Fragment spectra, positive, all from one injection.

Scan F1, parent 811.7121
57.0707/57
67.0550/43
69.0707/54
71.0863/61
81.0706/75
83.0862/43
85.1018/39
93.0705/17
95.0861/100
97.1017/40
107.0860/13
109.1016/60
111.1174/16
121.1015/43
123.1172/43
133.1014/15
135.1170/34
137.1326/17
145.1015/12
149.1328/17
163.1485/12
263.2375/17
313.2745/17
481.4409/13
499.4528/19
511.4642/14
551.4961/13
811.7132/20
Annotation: Small ions: 163.1485 C12H19+, 145.1015 C11H13+, 137.1326 C10H17+, 133.1014 C10H13+, 111.1174 C8H15+, 109.1016 C8H13+, 107.0860 C8H11+, 97.1017 C7H13+, 95.0861 C7H11+, 93.0705 C7H9+, 85.1018 C6H13+, 83.0862 C6H11+, 81.0706 C6H9+, 71.0863 C5H11+, 69.0707 C5H9+, 67.0550 C5H7+, 57.0707 C4H9+. RT 19.7 min. Energy setting: 27.5.

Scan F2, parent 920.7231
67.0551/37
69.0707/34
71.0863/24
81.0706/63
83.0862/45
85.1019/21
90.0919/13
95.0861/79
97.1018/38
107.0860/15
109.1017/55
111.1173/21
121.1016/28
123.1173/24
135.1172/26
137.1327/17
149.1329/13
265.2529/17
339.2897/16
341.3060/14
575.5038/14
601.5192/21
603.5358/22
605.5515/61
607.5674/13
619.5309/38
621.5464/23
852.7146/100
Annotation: Small ions: 137.1327 C10H17+, 111.1173 C8H15+, 109.1017 C8H13+, 107.0860 C8H11+, 97.1018 C7H13+, 95.0861 C7H11+, 90.0919 C4H12NO+, 85.1019 C6H13+, 83.0862 C6H11+, 81.0706 C6H9+, 71.0863 C5H11+, 69.0707 C5H9+, 67.0551 C5H7+. RT 19.8 min. Energy setting: 27.5.

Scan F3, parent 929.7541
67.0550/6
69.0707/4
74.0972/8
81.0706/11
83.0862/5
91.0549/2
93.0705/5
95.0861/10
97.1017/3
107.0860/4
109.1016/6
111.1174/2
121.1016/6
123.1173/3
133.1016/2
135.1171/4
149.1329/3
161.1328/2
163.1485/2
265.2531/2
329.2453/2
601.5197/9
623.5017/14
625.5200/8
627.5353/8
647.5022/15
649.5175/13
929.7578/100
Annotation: Tentative composition C59H102NaO6+. RT 19.8 min. Energy setting: 27.5.
Peak assignments: m/z 67.0550 C5H7+ | m/z 69.0707 C5H9+ | m/z 81.0706 C6H9+ | m/z 83.0862 C6H11+ | m/z 91.0549 C7H7+ | m/z 93.0705 C7H9+ | m/z 95.0861 C7H11+ | m/z 97.1017 C7H13+ | m/z 107.0860 C8H11+ | m/z 109.1016 C8H13+ | m/z 111.1174 C8H15+ | m/z 133.1016 C10H13+ | m/z 161.1328 C12H17+ | m/z 163.1485 C12H19+ | m/z 265.2531 C18H33O+ | m/z 623.5017 C39H68NaO4+ | m/z 647.5022 C41H68NaO4+ | m/z 649.5175 C41H70NaO4+ | m/z 929.7578 C59H102NaO6+ (precursor)

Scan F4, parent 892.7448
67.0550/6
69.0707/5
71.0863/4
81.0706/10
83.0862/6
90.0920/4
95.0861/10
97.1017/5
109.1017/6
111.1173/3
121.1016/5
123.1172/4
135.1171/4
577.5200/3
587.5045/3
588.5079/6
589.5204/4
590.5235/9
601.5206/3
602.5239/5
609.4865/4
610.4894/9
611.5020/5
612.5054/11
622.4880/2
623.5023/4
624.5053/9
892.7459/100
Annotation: Tentative composition C56H100NaO6+. Likely class: Glycerolipids. What was isolated is the M+1 isotope of that ion. RT 19.9 min. Energy setting: 27.5.

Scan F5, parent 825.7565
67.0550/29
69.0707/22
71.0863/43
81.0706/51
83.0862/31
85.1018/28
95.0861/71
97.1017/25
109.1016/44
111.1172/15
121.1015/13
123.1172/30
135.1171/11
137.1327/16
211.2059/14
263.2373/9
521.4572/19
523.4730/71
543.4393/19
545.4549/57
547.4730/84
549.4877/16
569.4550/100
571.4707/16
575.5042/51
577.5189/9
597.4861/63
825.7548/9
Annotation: Small ions: 137.1327 C10H17+, 111.1172 C8H15+, 109.1016 C8H13+, 97.1017 C7H13+, 95.0861 C7H11+, 85.1018 C6H13+, 83.0862 C6H11+, 81.0706 C6H9+, 71.0863 C5H11+, 69.0707 C5H9+, 67.0550 C5H7+. The spectrum may be mixed. RT 19.7 min. Energy setting: 27.5.

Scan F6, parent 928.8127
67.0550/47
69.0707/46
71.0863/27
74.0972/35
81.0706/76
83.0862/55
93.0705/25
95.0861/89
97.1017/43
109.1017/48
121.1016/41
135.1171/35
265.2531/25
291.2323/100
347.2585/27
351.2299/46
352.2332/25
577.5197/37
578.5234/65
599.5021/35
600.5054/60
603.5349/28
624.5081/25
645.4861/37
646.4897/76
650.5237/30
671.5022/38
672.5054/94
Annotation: Small ions: 109.1017 C8H13+, 97.1017 C7H13+, 95.0861 C7H11+, 93.0705 C7H9+, 83.0862 C6H11+, 81.0706 C6H9+, 74.0972 C4H12N+, 71.0863 C5H11+, 69.0707 C5H9+, 67.0550 C5H7+. The spectrum may be mixed. RT 19.9 min. Energy setting: 27.5.

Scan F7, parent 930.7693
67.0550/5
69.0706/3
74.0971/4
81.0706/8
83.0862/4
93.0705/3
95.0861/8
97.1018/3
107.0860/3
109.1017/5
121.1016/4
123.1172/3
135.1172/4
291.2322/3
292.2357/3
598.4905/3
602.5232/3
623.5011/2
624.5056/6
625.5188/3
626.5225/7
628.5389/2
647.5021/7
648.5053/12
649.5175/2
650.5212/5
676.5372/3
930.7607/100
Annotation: Small ions: 109.1017 C8H13+, 107.0860 C8H11+, 97.1018 C7H13+, 95.0861 C7H11+, 93.0705 C7H9+, 83.0862 C6H11+, 81.0706 C6H9+, 74.0971 C4H12N+, 69.0706 C5H9+, 67.0550 C5H7+. RT 19.8 min. Energy setting: 27.5.

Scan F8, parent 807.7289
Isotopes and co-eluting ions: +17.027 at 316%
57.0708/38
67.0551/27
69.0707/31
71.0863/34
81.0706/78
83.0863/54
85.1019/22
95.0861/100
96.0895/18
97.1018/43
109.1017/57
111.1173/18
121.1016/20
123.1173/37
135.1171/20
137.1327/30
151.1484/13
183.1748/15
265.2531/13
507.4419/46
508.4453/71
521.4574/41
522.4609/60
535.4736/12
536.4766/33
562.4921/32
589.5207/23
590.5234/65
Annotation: Tentative composition C50H96NO6+. RT 19.8 min. Energy setting: 27.5.

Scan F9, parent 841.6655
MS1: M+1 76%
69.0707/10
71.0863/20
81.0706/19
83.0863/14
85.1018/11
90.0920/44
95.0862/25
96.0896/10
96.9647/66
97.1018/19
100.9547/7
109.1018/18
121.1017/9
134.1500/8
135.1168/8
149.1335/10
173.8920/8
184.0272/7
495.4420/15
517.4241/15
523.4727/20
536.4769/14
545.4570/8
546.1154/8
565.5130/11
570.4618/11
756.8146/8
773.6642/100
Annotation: Small ions: 109.1018 C8H13+, 97.1018 C7H13+, 95.0862 C7H11+, 90.0920 C4H12NO+, 85.1018 C6H13+, 83.0863 C6H11+, 81.0706 C6H9+, 71.0863 C5H11+, 69.0707 C5H9+. RT 19.7 min. Energy setting: 27.5.

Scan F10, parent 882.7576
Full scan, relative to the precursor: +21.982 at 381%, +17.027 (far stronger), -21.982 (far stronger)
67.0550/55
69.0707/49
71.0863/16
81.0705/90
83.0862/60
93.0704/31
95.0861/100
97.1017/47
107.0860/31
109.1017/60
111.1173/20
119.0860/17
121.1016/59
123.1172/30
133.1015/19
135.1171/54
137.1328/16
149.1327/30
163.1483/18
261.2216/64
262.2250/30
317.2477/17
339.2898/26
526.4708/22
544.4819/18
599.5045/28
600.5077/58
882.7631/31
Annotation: Tentative composition C54H101NNaO6+. Another ion of the same compound would help confirm this. RT 19.7 min. Energy setting: 27.5.
Peak assignments: m/z 67.0550 C5H7+ | m/z 69.0707 C5H9+ | m/z 71.0863 C5H11+ | m/z 81.0705 C6H9+ | m/z 83.0862 C6H11+ | m/z 93.0704 C7H9+ | m/z 95.0861 C7H11+ | m/z 97.1017 C7H13+ | m/z 107.0860 C8H11+ | m/z 109.1017 C8H13+ | m/z 111.1173 C8H15+ | m/z 119.0860 C9H11+ | m/z 133.1015 C10H13+ | m/z 137.1328 C10H17+ | m/z 163.1483 C12H19+ | m/z 261.2216 C18H29O+ | m/z 317.2477 C19H34NaO2+ | m/z 882.7631 C54H101NNaO6+ (precursor)

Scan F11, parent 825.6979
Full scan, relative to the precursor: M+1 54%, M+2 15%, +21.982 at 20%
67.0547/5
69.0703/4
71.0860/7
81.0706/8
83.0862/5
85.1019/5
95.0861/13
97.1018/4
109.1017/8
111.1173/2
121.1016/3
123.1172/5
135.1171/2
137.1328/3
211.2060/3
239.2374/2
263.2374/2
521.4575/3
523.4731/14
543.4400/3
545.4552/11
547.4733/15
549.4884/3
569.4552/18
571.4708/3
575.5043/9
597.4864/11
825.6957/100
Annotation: Likely formula C51H94O6 ([M+Na]+, ion C51H94NaO6+). Likely class: Glycerolipids. RT 19.8 min. Energy setting: 27.5.
Peak assignments: m/z 67.0547 C5H7+ | m/z 69.0703 C5H9+ | m/z 71.0860 C5H11+ | m/z 81.0706 C6H9+ | m/z 83.0862 C6H11+ | m/z 85.1019 C6H13+ | m/z 95.0861 C7H11+ | m/z 97.1018 C7H13+ | m/z 109.1017 C8H13+ | m/z 111.1173 C8H15+ | m/z 137.1328 C10H17+ | m/z 211.2060 C14H27O+ | m/z 239.2374 C16H31O+ | m/z 263.2374 C18H31O+ | m/z 543.4400 C33H60NaO4+ | m/z 545.4552 C33H62NaO4+ | m/z 569.4552 C35H62NaO4+ | m/z 571.4708 C35H64NaO4+ | m/z 597.4864 C37H66NaO4+ | m/z 825.6957 C51H94NaO6+ (precursor)

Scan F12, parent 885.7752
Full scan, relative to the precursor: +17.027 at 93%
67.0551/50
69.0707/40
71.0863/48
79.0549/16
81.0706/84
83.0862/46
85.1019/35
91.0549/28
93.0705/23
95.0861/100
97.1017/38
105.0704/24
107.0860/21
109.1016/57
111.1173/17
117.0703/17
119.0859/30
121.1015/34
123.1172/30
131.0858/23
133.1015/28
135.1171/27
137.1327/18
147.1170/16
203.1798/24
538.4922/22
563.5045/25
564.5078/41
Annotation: Tentative composition C56H102NO6+. RT 19.9 min. Energy setting: 27.5.

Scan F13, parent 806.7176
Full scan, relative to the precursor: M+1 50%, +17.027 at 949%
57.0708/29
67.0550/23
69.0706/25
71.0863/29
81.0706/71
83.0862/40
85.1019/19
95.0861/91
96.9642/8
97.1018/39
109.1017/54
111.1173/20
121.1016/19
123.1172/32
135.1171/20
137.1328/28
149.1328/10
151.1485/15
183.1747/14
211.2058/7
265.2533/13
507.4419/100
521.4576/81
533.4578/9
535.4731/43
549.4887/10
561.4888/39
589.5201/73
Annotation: Small ions: 151.1485 C11H19+, 137.1328 C10H17+, 111.1173 C8H15+, 109.1017 C8H13+, 97.1018 C7H13+, 95.0861 C7H11+, 85.1019 C6H13+, 83.0862 C6H11+, 81.0706 C6H9+, 71.0863 C5H11+, 69.0706 C5H9+, 67.0550 C5H7+, 57.0708 C4H9+. RT 19.8 min. Energy setting: 27.5.

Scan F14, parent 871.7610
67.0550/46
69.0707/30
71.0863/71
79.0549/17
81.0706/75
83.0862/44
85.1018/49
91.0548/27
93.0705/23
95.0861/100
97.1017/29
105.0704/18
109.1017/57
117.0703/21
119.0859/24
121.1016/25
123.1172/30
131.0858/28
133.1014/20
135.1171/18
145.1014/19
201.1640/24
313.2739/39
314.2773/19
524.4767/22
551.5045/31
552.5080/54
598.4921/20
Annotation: Tentative composition C55H100NO6+. RT 19.8 min. Energy setting: 27.5.

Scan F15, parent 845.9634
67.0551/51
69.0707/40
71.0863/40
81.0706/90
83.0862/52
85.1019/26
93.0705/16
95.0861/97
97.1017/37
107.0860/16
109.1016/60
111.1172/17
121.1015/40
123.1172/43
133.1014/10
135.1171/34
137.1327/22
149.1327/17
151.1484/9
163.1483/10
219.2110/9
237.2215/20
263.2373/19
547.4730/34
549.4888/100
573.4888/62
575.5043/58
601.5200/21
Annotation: Small ions: 163.1483 C12H19+, 151.1484 C11H19+, 137.1327 C10H17+, 133.1014 C10H13+, 111.1172 C8H15+, 109.1016 C8H13+, 107.0860 C8H11+, 97.1017 C7H13+, 95.0861 C7H11+, 93.0705 C7H9+, 85.1019 C6H13+, 83.0862 C6H11+, 81.0706 C6H9+, 71.0863 C5H11+, 69.0707 C5H9+, 67.0551 C5H7+. The spectrum may be mixed. RT 19.7 min. Energy setting: 27.5.

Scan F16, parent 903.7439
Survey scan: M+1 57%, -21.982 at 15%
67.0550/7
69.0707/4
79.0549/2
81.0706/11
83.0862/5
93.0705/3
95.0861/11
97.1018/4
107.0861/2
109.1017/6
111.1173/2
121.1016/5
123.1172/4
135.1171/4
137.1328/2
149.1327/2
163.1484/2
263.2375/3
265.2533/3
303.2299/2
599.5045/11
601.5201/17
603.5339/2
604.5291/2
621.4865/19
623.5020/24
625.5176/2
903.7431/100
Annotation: Likely formula C57H100O6 ([M+Na]+, ion C57H100NaO6+). Likely class: Glycerolipids. RT 19.6 min. Energy setting: 27.5.
Peak assignments: m/z 67.0550 C5H7+ | m/z 69.0707 C5H9+ | m/z 79.0549 C6H7+ | m/z 81.0706 C6H9+ | m/z 83.0862 C6H11+ | m/z 93.0705 C7H9+ | m/z 95.0861 C7H11+ | m/z 97.1018 C7H13+ | m/z 107.0861 C8H11+ | m/z 109.1017 C8H13+ | m/z 111.1173 C8H15+ | m/z 137.1328 C10H17+ | m/z 163.1484 C12H19+ | m/z 263.2375 C18H31O+ | m/z 265.2533 C18H33O+ | m/z 303.2299 C18H32NaO2+ | m/z 603.5339 C37H72NaO4+ | m/z 621.4865 C39H66NaO4+ | m/z 623.5020 C39H68NaO4+ | m/z 625.5176 C39H70NaO4+ | m/z 903.7431 C57H100NaO6+ (precursor)

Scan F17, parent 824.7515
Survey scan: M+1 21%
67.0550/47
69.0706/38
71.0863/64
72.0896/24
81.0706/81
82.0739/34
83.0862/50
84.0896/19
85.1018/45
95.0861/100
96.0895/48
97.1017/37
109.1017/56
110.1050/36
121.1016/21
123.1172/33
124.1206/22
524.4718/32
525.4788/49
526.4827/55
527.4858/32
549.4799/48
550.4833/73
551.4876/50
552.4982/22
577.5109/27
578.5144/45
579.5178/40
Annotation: Small ions: 109.1017 C8H13+, 97.1017 C7H13+, 95.0861 C7H11+, 85.1018 C6H13+, 83.0862 C6H11+, 81.0706 C6H9+, 71.0863 C5H11+, 69.0706 C5H9+, 67.0550 C5H7+. RT 19.7 min. Energy setting: 27.5.

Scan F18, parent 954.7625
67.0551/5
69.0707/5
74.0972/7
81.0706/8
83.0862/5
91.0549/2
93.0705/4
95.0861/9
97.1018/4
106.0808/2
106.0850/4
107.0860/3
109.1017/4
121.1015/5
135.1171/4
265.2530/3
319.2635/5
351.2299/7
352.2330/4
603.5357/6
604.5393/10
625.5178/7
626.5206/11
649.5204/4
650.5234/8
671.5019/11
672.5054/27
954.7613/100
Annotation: Composition C61H102NaO6+; not identified further. Likely class: Glycerolipids. What was isolated is the M+1 isotope of that ion. RT 19.8 min. Energy setting: 27.5.

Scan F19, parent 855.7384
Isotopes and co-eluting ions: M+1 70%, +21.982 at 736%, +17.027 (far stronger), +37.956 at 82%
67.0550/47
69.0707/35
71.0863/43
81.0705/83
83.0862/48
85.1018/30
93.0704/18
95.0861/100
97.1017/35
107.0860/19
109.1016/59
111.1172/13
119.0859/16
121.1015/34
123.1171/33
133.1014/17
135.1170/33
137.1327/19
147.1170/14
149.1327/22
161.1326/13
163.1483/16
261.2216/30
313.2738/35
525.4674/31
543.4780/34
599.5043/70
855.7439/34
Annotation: Small ions: 163.1483 C12H19+, 161.1326 C12H17+, 147.1170 C11H15+, 137.1327 C10H17+, 133.1014 C10H13+, 119.0859 C9H11+, 111.1172 C8H15+, 109.1016 C8H13+, 107.0860 C8H11+, 97.1017 C7H13+, 95.0861 C7H11+, 93.0704 C7H9+, 85.1018 C6H13+, 83.0862 C6H11+, 81.0705 C6H9+, 71.0863 C5H11+, 69.0707 C5H9+, 67.0550 C5H7+. RT 19.7 min. Energy setting: 27.5.

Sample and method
Sample origin: Homo sapiens
MS platform: Thermo Q Exactive Orbitrap
Sample: material: adipose tissue; extract: hexane phase (neutral lipids); clinical group: healthy; extraction phase: HEX; chromatography: Reversed phase; Thermo Accucore C18 (150 x 2.1mm,2.6um)
Data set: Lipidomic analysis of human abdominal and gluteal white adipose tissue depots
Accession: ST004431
